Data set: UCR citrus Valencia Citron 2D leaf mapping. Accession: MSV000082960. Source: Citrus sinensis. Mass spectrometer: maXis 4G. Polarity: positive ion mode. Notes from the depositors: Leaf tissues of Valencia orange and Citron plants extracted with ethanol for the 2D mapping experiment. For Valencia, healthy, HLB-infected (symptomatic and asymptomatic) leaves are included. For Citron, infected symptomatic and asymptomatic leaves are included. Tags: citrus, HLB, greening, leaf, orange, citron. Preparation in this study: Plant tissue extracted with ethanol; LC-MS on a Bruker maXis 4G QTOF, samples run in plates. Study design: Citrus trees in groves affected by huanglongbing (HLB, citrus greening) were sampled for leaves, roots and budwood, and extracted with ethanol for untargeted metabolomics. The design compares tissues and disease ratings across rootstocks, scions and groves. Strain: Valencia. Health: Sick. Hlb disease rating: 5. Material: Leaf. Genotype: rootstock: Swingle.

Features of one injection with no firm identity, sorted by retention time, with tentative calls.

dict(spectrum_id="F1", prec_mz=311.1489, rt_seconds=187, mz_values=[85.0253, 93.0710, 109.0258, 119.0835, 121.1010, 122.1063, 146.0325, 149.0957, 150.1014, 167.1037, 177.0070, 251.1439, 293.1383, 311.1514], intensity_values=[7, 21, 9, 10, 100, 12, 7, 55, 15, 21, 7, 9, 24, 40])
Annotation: Ion formula C16H23O6+; adduct and structure open. This scan alone may not settle the call.
Peak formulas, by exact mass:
m/z 93.0710 C7H9+
m/z 121.1010 C9H13+
m/z 149.0957 C10H13O+
m/z 293.1383 C16H21O5+
m/z 311.1514 C16H23O6+ (precursor)

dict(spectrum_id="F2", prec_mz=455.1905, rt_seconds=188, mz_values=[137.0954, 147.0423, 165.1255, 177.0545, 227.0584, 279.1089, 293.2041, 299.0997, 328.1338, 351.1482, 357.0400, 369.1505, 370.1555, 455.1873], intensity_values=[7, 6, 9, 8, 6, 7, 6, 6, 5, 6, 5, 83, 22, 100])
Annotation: Ion C20H32NaO10+, likely [M+Na]+ of C20H32O10; structure open. This scan alone may not settle the call.
Peak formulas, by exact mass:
m/z 137.0954 C9H13O+
m/z 147.0423 C7H8NaO2+
m/z 165.1255 C9H18NaO+
m/z 177.0545 C10H9O3+
m/z 279.1089 C11H19O8+
m/z 299.0997 C10H19O10+
m/z 369.1505 C16H26NaO8+
m/z 455.1873 C20H32NaO10+ (precursor)

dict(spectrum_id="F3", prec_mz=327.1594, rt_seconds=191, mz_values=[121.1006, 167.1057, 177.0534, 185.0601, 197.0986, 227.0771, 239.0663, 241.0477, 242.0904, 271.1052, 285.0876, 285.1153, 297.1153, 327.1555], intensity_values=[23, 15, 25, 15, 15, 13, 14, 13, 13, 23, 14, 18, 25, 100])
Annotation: Best ion formula, uncertain: C20H23O4+. Much of the strong signal is not assigned to this ion.

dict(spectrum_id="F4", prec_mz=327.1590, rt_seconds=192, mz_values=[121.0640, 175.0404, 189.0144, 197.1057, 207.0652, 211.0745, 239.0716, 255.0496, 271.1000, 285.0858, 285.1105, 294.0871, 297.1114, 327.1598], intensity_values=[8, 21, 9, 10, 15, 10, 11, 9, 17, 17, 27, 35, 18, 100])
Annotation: Best ion formula, uncertain: C20H23O4+.

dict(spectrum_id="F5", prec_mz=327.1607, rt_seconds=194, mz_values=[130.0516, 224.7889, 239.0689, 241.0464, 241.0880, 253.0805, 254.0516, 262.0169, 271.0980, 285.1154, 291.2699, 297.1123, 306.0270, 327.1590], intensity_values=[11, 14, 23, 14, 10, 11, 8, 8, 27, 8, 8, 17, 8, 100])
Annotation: Best ion formula, uncertain: C20H23O4+.

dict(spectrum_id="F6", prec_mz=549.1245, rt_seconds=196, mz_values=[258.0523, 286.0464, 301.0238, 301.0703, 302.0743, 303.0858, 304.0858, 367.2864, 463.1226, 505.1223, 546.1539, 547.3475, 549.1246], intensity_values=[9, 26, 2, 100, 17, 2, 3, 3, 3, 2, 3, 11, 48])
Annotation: Tentatively Luteolin 4'-methyl ether 7-(6''-malonylglucoside), COc1ccc(-c2cc(=O)c3c(O)cc(OC4OC(COC(=O)CC(=O)O)C(O)C(O)C4O)cc3o2)cc1O or a related isomer (C25H24O14, [M+H]+). Class: Flavonoids.
Structure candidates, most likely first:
Luteolin 4'-methyl ether 7-(6''-malonylglucoside), COc1ccc(-c2cc(=O)c3c(O)cc(OC4OC(COC(=O)CC(=O)O)C(O)C(O)C4O)cc3o2)cc1O as [M+H]+ (0.17)
Chrysoeriol 7-O-(6''-malonyl-glucoside), COc1cc(-c2cc(=O)c3c(O)cc(OC4OC(COC(=O)CC(=O)O)C(O)C(O)C4O)cc3o2)ccc1O as [M+H]+ (0.06)
Peonidin 3-(6''-malonyl-glucoside), COc1cc(-c2[o+]c3cc(O)cc(O)c3cc2OC2OC(COC(=O)CC(=O)O)C(O)C(O)C2O)ccc1O as [M]+ (0.05)
not listed (0.72)
Peak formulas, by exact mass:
m/z 301.0703 C16H13O6+
m/z 549.1246 C25H25O14+ (precursor)

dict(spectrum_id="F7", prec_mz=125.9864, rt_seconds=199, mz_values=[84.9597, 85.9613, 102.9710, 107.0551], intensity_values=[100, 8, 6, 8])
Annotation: Likely calcium adduct ion: CaC3H4NO2+. This scan alone may not settle the call.

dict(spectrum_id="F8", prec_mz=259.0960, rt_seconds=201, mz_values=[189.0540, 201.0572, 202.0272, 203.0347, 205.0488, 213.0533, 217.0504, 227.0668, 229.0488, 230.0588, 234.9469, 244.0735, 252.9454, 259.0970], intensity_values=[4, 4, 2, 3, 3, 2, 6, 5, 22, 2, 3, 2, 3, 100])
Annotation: Ion C15H15O4+, likely [M+H]+ of C15H14O4; structure open.
Structure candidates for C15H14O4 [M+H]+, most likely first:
Xanthoxyletin, COc1c2c(cc3oc(=O)ccc13)OC(C)(C)C=C2 (0.09)
5-Methoxyseselin, COc1cc2c(c3oc(=O)ccc13)C=CC(C)(C)O2 (0.05)
Alloxanthoxyletin, COc1cc2oc(=O)ccc2c2c1C=CC(C)(C)O2 (0.04)
4-methoxy-8,8-dimethylpyrano[2,3-f]chromen-2-one, COc1cc(=O)oc2c3c(ccc12)OC(C)(C)C=C3 (0.04)
not listed (0.78)
Peak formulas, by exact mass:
m/z 189.0540 C11H9O3+
m/z 203.0347 C11H7O4+
m/z 205.0488 C11H9O4+
m/z 213.0533 C13H9O3+
m/z 217.0504 C12H9O4+
m/z 229.0488 C13H9O4+
m/z 259.0970 C15H15O4+ (precursor)

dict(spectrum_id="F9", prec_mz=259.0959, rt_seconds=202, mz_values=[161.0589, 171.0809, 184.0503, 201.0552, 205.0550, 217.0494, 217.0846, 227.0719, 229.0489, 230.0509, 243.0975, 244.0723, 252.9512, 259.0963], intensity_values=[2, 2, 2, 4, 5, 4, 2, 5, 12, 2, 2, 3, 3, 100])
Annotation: Tentatively Xanthoxyletin, COc1c2c(cc3oc(=O)ccc13)OC(C)(C)C=C2 or a related isomer (C15H14O4, [M+H]+). Class: Coumarins and derivatives.
Structure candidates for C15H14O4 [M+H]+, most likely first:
Xanthoxyletin, COc1c2c(cc3oc(=O)ccc13)OC(C)(C)C=C2 (0.10)
5-Methoxyseselin, COc1cc2c(c3oc(=O)ccc13)C=CC(C)(C)O2 (0.07)
6-methoxy-8,8-dimethyl-2H,8H-pyrano[3,2-g]chromen-2-one, COC1=CC(C)(C)Oc2cc3oc(=O)ccc3cc21 (0.04)
Alloxanthoxyletin, COc1cc2oc(=O)ccc2c2c1C=CC(C)(C)O2 (0.04)
Luvangetin, COc1c2c(cc3ccc(=O)oc13)C=CC(C)(C)O2 (0.03)
not listed (0.72)
Peak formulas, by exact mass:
m/z 161.0589 C10H9O2+
m/z 171.0809 C12H11O+
m/z 201.0552 C12H9O3+
m/z 217.0494 C12H9O4+
m/z 217.0846 C13H13O3+
m/z 227.0719 C14H11O3+
m/z 229.0489 C13H9O4+
m/z 259.0963 C15H15O4+ (precursor)

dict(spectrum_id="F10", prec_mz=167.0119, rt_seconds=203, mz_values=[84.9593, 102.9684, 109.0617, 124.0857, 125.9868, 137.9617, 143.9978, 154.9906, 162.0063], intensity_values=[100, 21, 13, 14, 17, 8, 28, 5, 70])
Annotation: Reads as inorganic or metal-containing ion.

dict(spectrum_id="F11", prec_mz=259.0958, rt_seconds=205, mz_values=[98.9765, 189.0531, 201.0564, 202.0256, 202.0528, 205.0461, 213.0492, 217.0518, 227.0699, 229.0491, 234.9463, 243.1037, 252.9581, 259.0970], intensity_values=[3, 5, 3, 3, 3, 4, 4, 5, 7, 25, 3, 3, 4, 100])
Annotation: Ion C15H15O4+, likely [M+H]+ of C15H14O4; structure open.
Structure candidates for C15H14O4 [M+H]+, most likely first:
Xanthoxyletin, COc1c2c(cc3oc(=O)ccc13)OC(C)(C)C=C2 (0.10)
5-Methoxyseselin, COc1cc2c(c3oc(=O)ccc13)C=CC(C)(C)O2 (0.06)
Alloxanthoxyletin, COc1cc2oc(=O)ccc2c2c1C=CC(C)(C)O2 (0.06)
not listed (0.78)
Peak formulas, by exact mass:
m/z 189.0531 C11H9O3+
m/z 227.0699 C14H11O3+
m/z 229.0491 C13H9O4+
m/z 259.0970 C15H15O4+ (precursor)

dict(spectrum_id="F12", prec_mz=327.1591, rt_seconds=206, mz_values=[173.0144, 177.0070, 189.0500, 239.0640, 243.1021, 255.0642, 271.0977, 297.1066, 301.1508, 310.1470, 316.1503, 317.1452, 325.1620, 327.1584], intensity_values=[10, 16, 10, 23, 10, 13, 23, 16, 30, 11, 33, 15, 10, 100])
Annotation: Best ion formula, uncertain: C20H23O4+. Much of the strong signal is not assigned to this ion.

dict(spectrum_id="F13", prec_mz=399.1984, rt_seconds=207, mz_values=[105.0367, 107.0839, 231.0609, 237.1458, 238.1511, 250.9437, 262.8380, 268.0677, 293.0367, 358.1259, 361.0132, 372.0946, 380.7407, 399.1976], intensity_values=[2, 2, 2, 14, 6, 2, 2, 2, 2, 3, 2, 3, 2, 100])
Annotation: Best ion formula, uncertain: C18H32NaO8+.

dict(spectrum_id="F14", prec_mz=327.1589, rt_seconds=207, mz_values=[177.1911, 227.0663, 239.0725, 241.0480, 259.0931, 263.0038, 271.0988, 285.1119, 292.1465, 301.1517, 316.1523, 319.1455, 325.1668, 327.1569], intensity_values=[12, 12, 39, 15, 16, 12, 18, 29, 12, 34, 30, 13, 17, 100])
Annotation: Best ion formula, uncertain: C20H23O4+.

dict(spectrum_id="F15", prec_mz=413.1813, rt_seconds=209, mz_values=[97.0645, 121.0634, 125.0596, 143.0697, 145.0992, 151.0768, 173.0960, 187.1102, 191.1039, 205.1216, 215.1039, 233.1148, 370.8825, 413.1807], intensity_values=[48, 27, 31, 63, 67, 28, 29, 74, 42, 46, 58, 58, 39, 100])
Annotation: Best ion formula, uncertain: C20H29O9+.

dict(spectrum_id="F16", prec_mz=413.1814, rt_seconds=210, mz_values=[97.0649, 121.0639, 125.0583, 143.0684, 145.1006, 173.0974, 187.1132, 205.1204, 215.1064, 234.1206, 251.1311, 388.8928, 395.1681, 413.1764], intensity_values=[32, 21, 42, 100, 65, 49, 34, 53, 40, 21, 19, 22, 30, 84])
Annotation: Best ion formula, uncertain: C20H29O9+.
Peak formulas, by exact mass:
m/z 97.0649 C6H9O+
m/z 121.0639 C8H9O+
m/z 125.0583 C7H9O2+
m/z 145.1006 C11H13+
m/z 173.0974 C12H13O+
m/z 187.1132 C13H15O+
m/z 205.1204 C13H17O2+
m/z 215.1064 C14H15O2+
m/z 395.1681 C20H27O8+
m/z 413.1764 C20H29O9+ (precursor)

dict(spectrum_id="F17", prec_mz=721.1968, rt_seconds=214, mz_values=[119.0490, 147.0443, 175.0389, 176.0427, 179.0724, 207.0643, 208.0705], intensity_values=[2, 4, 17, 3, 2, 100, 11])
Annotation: Best ion formula, uncertain: C33H37O18+.
Peak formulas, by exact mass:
m/z 175.0389 C10H7O3+
m/z 207.0643 C11H11O4+

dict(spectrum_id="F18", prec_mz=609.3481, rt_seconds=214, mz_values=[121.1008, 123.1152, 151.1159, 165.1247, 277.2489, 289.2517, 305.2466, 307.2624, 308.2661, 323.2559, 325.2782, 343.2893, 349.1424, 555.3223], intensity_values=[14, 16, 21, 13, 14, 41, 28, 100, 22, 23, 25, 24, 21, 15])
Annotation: Best ion formula, uncertain: C29H53O13+. This ion alone may not settle the call.
Peak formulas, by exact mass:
m/z 121.1008 C9H13+
m/z 123.1152 C9H15+
m/z 289.2517 C20H33O+
m/z 305.2466 C20H33O2+
m/z 307.2624 C20H35O2+
m/z 323.2559 C20H35O3+

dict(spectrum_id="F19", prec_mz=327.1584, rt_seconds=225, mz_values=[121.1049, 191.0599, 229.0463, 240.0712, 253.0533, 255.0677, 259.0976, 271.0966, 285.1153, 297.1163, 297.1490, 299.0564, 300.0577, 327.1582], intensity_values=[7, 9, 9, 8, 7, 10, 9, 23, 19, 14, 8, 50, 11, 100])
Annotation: Best ion formula, uncertain: C20H23O4+. This scan alone may not settle the call.

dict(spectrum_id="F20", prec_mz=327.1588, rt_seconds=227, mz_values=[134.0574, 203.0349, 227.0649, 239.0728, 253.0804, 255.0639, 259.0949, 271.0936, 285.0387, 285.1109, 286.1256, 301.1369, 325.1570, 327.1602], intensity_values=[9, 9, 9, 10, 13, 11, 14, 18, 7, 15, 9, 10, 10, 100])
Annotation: Ion formula C20H23O4+; adduct and structure open.

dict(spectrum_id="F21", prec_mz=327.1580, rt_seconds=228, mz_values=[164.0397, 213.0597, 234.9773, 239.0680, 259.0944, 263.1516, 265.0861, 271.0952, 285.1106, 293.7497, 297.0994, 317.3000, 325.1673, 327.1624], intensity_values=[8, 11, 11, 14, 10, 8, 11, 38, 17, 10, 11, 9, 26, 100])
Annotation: Mass differences fit C3H6 to 285.1106, C4H8 to 271.0952, C5H8 to 259.0944.

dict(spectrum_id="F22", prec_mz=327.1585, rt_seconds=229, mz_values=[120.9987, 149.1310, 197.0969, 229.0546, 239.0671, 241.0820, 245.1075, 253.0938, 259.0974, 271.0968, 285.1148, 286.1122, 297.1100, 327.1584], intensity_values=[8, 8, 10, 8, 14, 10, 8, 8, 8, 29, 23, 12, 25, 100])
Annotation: Ion C20H23O4+, likely [M+H]+ of C20H22O4; structure open.

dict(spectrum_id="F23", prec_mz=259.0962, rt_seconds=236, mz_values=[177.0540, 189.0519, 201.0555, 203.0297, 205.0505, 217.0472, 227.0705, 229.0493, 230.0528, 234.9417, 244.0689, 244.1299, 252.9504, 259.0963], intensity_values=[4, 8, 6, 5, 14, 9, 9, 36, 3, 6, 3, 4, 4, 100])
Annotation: Ion C15H15O4+, likely [M+H]+ of C15H14O4; structure open. This scan alone may not settle the call.
Structure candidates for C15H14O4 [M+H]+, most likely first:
4-methoxy-8,8-dimethylpyrano[2,3-f]chromen-2-one, COc1cc(=O)oc2c3c(ccc12)OC(C)(C)C=C3 (0.09)
Alloxanthoxyletin, COc1cc2oc(=O)ccc2c2c1C=CC(C)(C)O2 (0.06)
5-Methoxyseselin, COc1cc2c(c3oc(=O)ccc13)C=CC(C)(C)O2 (0.03)
not listed (0.82)
Peak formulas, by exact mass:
m/z 177.0540 C10H9O3+
m/z 201.0555 C12H9O3+
m/z 205.0505 C11H9O4+
m/z 227.0705 C14H11O3+
m/z 229.0493 C13H9O4+
m/z 259.0963 C15H15O4+ (precursor)

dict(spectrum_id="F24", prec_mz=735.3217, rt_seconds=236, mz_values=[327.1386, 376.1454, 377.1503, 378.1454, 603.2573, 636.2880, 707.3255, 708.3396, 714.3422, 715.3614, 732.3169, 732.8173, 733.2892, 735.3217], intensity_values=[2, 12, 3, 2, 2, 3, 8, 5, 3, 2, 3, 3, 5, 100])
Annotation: Tentatively Citrusin II, CC1NC(=O)C2CCCN2C(=O)CNC(=O)CNC(=O)C(Cc2c[nH]c3ccccc23)NC(=O)C(Cc2ccccc2)NC(=O)C2CCCN2C1=O or a related isomer (C37H44N8O7, [M+Na]+). This scan alone may not settle the call.
Peak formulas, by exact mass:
m/z 707.3255 C36H44N8NaO6+
m/z 735.3217 C37H44N8NaO7+ (precursor)

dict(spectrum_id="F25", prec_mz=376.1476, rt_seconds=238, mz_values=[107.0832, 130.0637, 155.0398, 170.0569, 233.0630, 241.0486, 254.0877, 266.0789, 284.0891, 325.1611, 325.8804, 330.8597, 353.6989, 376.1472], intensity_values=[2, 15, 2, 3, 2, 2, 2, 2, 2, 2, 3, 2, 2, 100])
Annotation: Best ion formula, uncertain: C22H22N3OS+. This scan alone may not settle the call.

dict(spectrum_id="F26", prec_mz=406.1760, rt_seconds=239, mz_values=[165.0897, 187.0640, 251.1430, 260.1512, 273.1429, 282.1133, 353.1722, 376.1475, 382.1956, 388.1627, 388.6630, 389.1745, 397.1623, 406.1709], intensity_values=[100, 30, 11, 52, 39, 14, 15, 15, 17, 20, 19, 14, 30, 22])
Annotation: Mass differences fit H2O to 388.1627.

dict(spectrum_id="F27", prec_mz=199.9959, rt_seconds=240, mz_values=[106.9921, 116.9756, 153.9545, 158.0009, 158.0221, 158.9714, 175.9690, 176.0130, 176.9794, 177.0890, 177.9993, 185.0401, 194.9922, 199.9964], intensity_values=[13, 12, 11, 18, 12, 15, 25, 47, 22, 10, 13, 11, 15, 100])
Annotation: Mass differences fit C2H6O to 153.9545.

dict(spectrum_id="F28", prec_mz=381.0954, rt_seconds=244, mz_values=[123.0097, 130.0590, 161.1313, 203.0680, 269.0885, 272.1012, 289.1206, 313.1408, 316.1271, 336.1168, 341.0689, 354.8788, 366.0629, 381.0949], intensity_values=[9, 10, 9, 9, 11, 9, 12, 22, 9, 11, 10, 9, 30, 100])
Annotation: Best ion formula, uncertain: C19H18NaO7+. This scan alone may not settle the call.

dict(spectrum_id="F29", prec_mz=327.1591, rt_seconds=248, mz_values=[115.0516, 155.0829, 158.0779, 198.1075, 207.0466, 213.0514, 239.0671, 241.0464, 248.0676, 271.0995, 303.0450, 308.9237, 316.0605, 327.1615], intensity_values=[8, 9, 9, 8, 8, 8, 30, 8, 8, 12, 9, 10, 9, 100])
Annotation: Ion formula C20H23O4+; adduct and structure open. This scan alone may not settle the call.
